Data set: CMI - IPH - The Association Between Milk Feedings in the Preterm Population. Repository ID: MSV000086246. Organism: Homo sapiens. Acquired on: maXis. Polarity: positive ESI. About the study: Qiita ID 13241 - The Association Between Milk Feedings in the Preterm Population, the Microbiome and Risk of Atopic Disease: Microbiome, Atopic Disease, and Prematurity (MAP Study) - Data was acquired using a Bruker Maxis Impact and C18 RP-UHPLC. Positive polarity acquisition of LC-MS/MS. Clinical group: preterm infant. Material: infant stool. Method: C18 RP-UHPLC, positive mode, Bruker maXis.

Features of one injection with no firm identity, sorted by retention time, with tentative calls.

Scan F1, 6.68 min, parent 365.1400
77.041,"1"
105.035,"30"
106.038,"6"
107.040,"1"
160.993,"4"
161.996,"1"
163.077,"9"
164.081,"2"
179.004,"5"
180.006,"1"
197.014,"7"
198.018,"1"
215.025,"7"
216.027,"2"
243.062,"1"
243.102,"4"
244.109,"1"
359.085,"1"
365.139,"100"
Tentatively Di(propylene glycol) dibenzoate, CC(COCC(C)OC(=O)c1ccccc1)OC(=O)c1ccccc1 (C20H22O5, [M+Na]+). Class: Benzene and substituted derivatives. (p = 0.55).
Chance of each structure for C20H22O5 [M+Na]+: Di(propylene glycol) dibenzoate, CC(COCC(C)OC(=O)c1ccccc1)OC(=O)c1ccccc1: 55% | 2-(2-benzoyloxypropoxy)propyl benzoate, CC(COC(=O)c1ccccc1)OCC(C)OC(=O)c1ccccc1: 16% | 2-(1-benzoyloxypropan-2-yloxy)propyl benzoate, CC(COC(=O)c1ccccc1)OC(C)COC(=O)c1ccccc1: 7% | not listed: 22%

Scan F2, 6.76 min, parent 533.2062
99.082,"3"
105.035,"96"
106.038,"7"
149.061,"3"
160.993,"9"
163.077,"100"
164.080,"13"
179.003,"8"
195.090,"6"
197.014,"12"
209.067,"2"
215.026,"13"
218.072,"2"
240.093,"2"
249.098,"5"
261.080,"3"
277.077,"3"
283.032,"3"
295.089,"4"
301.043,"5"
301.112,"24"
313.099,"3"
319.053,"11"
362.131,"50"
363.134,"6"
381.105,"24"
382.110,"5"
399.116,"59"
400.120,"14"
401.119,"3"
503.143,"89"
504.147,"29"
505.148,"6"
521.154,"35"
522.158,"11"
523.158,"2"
Tentative composition C26H26FN8O4+. The call may need more than this one scan. (p = 0.57).
Chance of each structure for C26H25FN8O4 [M+H]+: C#CCN(Cc1cc2c(=O)[nH]c(C)nc2cc1C)c1ccc(C(=O)NC(CCc2nn[nH]n2)C(=O)O)c(F)c1: 43% | not listed: 57%

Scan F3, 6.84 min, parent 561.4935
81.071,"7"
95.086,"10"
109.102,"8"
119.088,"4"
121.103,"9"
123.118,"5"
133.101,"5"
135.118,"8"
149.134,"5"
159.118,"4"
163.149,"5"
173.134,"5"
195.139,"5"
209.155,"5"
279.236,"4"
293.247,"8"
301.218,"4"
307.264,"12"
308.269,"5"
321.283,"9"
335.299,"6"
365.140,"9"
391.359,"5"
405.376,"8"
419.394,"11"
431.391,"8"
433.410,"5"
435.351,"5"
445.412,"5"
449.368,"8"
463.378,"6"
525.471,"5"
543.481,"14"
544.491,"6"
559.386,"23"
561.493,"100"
Precursor loses H2O to 543.481, 2 H2O to 525.471. Tentative composition C36H65O4+. Class: Fatty Acyls. (p = 0.76)

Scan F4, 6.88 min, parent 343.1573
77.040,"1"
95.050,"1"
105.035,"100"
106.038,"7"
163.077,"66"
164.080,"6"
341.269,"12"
Likely Di(propylene glycol) dibenzoate, CC(COCC(C)OC(=O)c1ccccc1)OC(=O)c1ccccc1 or a close isomer (C20H22O5, [M+H]+). Class: Benzene and substituted derivatives. (p = 0.82).
Chance of each structure for C20H22O5 [M+H]+: Di(propylene glycol) dibenzoate, CC(COCC(C)OC(=O)c1ccccc1)OC(=O)c1ccccc1: 30% | 2-(2-benzoyloxypropoxy)propyl benzoate, CC(COC(=O)c1ccccc1)OCC(C)OC(=O)c1ccccc1: 11% | 3-(3-benzoyloxypropoxy)propyl benzoate, O=C(OCCCOCCCOC(=O)c1ccccc1)c1ccccc1: 10% | 2-(1-benzoyloxypropan-2-yloxy)propyl benzoate, CC(COC(=O)c1ccccc1)OC(C)COC(=O)c1ccccc1: 9% | not listed: 40%

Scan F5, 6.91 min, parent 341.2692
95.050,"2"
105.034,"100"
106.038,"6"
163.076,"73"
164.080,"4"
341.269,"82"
Candidate ion formulas, none certain: C20H37O4+, score 0.70. The first would be C20H36O4 as [M+H]+. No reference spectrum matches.

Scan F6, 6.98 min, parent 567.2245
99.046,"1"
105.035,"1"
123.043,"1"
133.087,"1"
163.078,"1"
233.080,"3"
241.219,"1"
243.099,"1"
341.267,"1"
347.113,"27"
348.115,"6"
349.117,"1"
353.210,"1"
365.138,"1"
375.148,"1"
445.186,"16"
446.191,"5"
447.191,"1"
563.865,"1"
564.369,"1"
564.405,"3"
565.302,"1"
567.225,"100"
Tentative composition C29H36NaO10+. A better scan would help confirm this. (p = 0.86)

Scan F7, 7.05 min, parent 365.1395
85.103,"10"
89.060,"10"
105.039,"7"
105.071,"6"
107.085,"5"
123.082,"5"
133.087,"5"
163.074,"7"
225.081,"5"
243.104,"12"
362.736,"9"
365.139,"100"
Tentatively Di(propylene glycol) dibenzoate, CC(COCC(C)OC(=O)c1ccccc1)OC(=O)c1ccccc1 or a related isomer (C20H22O5, [M+Na]+). This ion alone may not settle the call. (p = 0.63)

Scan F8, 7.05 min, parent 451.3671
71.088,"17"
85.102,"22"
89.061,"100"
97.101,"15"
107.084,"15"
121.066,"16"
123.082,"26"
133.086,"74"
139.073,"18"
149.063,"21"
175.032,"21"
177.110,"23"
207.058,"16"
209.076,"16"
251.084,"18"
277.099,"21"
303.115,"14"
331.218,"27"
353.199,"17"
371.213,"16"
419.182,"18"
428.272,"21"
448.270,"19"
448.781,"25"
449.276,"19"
Tentatively Hexaethylene glycol monododecyl ether, CCCCCCCCCCCCOCCOCCOCCOCCOCCOCCO or a related isomer (C24H50O7, [M+H]+).

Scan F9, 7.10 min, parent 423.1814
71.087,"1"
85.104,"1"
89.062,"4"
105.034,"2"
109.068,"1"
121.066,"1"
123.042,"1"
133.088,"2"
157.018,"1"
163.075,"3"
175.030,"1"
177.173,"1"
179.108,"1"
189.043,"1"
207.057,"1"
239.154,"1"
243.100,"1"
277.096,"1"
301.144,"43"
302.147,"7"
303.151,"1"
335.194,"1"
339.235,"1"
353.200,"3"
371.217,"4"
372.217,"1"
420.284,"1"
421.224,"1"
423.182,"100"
C23H28NaO6+; most likely C23H28O6 as [M+Na]+. No structure assigned. Class: Benzene and substituted derivatives. A better scan would help confirm this. (p = 0.88).
Chance of each structure for C23H28O6 [M+Na]+: 2-[2-(2-benzoyloxypropoxy)propoxy]propyl benzoate, CC(COC(=O)c1ccccc1)OCC(C)OCC(C)OC(=O)c1ccccc1: 22% | [1-benzoyloxy-2-hydroxy-3-(1-hydroxyethyl)heptyl] benzoate, CCCCC(C(C)O)C(O)C(OC(=O)c1ccccc1)OC(=O)c1ccccc1: 5% | (1-benzoyloxy-3,5-dihydroxy-4,4-dimethylheptyl) benzoate, CCC(O)C(C)(C)C(O)CC(OC(=O)c1ccccc1)OC(=O)c1ccccc1: 5% | 3-[3-(3-benzoyloxypropoxy)propoxy]propyl benzoate, O=C(OCCCOCCCOCCCOC(=O)c1ccccc1)c1ccccc1: 4% | (1-benzoyloxy-4-ethyl-3,5-dihydroxyheptyl) benzoate, CCC(O)C(CC)C(O)CC(OC(=O)c1ccccc1)OC(=O)c1ccccc1: 4% | not listed: 60%

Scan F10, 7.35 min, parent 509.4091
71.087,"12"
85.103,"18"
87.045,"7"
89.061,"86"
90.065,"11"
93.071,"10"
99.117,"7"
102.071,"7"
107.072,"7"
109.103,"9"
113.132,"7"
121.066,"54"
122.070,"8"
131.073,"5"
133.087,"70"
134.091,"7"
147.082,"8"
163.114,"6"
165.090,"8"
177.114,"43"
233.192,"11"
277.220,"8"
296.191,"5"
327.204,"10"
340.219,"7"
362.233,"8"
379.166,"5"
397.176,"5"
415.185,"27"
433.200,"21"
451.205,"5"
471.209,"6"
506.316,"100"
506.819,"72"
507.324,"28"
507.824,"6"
C27H57O8+; most likely C27H56O8 as [M+H]+. No structure assigned. A better scan would help confirm this. (p = 0.82).
Chance of each structure for C27H56O8 [M+H]+: CCCCCCCCCCCCCOCCOCCOCCOCCOCCOCCOCCO: 14% | CCCCCCCCCCCC(C)OCCOCCOCCOCCOCCOCCOCCO (in silico): 6% | CC(C)CCCCCCCCCCOCCOCCOCCOCCOCCOCCOCCO: 3% | not listed: 77%

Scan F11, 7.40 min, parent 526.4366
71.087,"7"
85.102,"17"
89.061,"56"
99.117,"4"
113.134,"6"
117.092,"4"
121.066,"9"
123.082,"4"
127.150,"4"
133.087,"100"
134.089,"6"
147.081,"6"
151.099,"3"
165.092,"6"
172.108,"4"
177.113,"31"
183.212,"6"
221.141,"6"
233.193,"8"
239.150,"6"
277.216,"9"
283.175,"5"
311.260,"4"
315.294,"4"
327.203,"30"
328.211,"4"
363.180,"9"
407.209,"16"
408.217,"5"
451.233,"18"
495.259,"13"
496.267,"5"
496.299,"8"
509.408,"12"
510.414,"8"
Precursor loses NH3 to 509.408. Tentative composition C27H60NO8+. This ion alone may not settle the call. (p = 0.72)

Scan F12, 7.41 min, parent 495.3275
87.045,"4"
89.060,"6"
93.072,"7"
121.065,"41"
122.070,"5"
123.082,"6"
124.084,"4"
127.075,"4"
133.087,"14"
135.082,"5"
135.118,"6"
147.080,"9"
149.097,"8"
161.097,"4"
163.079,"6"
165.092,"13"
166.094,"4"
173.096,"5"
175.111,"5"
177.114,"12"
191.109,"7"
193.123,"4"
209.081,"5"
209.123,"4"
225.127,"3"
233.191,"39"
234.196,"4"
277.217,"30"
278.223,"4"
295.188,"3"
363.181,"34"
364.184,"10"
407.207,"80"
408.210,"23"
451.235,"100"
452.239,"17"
Fragments with one fitting formula: 135.118 C10H15+, 93.072 C7H9+, 89.060 C4H9O2+. No confident formula. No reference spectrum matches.

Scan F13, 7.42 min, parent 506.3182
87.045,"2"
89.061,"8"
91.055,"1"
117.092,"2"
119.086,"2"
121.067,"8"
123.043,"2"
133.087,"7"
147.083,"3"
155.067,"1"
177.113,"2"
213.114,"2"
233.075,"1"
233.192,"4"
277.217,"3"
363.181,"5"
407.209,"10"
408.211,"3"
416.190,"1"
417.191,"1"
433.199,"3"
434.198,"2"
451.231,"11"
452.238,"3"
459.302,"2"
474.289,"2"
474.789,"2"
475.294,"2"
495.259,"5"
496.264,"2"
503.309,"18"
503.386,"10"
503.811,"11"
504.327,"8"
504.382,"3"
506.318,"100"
Precursor loses CH4O to 474.289. Fragments with one fitting formula: 89.061 C4H9O2+, 87.045 C4H7O2+. No confident formula. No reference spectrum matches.

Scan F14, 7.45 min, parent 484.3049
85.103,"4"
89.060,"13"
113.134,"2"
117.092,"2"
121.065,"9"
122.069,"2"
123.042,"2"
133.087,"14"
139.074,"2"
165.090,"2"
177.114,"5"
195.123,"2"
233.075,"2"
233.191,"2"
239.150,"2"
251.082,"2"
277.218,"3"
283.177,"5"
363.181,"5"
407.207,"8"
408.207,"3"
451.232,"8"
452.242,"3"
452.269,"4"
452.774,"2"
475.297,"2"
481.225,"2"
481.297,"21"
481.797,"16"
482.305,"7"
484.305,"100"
Fragments with one fitting formula: 113.134 C8H17+, 89.060 C4H9O2+, 85.103 C6H13+. No confident formula. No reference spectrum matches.

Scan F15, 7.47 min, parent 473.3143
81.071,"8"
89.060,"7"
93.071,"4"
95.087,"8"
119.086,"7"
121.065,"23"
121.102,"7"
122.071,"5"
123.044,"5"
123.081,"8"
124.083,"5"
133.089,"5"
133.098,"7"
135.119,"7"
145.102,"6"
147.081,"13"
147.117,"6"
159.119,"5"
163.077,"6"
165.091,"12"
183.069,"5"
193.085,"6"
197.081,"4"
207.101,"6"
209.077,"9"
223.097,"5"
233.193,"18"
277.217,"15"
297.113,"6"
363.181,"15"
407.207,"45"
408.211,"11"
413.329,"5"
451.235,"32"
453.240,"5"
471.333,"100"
Tentative composition C26H41N4O4+. The call may need more than this one scan. Some main peaks are unassigned, so the spectrum may be mixed.

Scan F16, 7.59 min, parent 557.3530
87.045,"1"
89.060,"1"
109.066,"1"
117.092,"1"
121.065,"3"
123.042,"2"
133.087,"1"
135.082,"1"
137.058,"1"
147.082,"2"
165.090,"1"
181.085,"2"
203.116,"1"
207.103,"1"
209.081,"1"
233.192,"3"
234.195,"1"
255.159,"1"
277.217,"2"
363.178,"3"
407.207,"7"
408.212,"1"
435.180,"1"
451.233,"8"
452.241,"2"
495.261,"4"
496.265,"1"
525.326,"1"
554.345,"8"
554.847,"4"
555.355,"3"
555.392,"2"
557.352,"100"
Fragments with one fitting formula: 89.060 C4H9O2+, 87.045 C4H7O2+. No confident formula. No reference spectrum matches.
